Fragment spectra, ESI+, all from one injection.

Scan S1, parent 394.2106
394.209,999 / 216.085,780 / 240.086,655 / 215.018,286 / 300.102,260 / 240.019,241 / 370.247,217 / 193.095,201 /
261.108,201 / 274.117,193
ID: Tentative composition C23H28N3O3+. This scan alone may not settle the call. tR 188 s.

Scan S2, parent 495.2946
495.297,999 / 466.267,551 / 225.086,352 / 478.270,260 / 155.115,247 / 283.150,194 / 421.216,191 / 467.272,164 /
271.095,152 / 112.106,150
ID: Tentative composition C28H39N4O4+. tR 190 s.

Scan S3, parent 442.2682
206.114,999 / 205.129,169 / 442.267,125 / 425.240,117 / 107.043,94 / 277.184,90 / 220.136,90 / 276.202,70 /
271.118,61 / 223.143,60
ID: Composition C25H36N3O4+; not identified further. This scan alone may not settle the call. tR 207 s.

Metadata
Species: Homo sapiens
MS platform: maXis
Study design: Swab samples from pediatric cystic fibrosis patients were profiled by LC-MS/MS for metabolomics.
Clinical group: pediatric cystic fibrosis
Method: maXis LC-MS/MS
Data set: Pediatric CF samples
Repository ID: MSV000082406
